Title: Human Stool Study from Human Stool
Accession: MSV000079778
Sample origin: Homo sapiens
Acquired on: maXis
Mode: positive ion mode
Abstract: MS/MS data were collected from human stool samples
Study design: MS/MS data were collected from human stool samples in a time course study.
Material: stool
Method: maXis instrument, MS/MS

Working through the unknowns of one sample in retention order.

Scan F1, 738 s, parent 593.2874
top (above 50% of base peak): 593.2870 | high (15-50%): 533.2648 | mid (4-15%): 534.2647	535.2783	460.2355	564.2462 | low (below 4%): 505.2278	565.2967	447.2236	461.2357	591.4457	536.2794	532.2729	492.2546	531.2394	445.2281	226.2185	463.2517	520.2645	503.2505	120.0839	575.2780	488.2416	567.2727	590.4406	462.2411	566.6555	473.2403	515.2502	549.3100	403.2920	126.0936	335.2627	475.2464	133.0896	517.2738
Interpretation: Losses from the precursor: CO to 565.2967, C2H4O2 to 533.2648. Candidate ion formulas, none certain: C33H41N2O8+, score 0.12. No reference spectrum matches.

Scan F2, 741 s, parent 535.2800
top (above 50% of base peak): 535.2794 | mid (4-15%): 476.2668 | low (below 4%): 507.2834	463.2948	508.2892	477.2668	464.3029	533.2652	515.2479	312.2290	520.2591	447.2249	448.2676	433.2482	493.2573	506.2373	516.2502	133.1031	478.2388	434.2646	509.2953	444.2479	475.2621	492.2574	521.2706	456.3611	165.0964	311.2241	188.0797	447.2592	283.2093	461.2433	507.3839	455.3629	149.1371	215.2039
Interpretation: Losses from the precursor: CO to 507.2834, C2H4O2 to 475.2621. No formula scored well. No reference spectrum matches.

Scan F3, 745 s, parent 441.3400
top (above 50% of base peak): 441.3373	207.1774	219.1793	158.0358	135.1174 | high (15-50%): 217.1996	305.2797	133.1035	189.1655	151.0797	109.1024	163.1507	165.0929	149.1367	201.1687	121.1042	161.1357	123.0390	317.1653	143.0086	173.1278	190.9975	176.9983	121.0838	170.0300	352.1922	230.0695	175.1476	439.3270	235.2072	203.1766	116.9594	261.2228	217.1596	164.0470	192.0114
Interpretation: Low-mass fragments fit 135.1174 C10H15+, 109.1024 C8H13+. No formula scored well. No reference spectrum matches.
